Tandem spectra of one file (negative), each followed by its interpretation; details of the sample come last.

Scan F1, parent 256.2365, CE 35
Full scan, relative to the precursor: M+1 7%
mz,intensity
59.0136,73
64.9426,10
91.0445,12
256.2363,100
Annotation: Ion C16H31O2-, likely [M-H]- of C16H32O2; structure open. What was isolated is the M+1 isotope of that ion. (p = 0.74). Retention 459 s.

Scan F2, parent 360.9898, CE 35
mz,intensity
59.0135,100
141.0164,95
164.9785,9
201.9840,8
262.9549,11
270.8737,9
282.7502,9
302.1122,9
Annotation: Reads as salt cluster ion (C6H13O11PNa3-). (p = 0.93). Retention 459 s.

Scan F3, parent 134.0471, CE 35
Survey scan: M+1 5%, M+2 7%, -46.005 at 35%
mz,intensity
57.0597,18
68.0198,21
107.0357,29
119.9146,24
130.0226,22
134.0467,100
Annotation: Ion formula C5H4N5-; adduct and structure open. This scan alone may not settle the call. Retention 460 s.

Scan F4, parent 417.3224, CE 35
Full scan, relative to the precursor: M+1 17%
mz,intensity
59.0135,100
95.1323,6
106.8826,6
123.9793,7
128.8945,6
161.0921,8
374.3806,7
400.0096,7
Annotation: Tentative composition C23H45O6-. (p = 0.64). Retention 460 s.
Assigned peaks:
59.0135 C2H3O2-

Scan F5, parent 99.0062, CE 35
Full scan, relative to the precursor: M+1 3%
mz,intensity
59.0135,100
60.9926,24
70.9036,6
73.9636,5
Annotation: Reads as salt cluster ion (C2H4O3Na-). This scan alone may not settle the call. (p = 0.95). Retention 460 s.

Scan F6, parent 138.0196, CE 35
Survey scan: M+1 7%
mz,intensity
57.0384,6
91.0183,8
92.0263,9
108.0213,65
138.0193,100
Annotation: Ion C6H4NO3-, likely [M-H]- of C6H5NO3; structure open. Retention 460 s.

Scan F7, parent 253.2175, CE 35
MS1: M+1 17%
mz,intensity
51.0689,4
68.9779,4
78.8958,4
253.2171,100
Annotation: Tentative composition C16H29O2-. Retention 461 s.

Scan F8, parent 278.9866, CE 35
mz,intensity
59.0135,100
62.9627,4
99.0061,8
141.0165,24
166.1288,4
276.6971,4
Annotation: Reads as salt cluster ion (C4H10O9PNa2-). (p = 0.97) The spectrum may be mixed. Retention 461 s.

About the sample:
Sample origin: Vibrio cholerae
Mass spectrometer: Thermo Fusion Orbitrap
Method: hilic neg
Material: bacterial cells
Strain: N16961 background
Project: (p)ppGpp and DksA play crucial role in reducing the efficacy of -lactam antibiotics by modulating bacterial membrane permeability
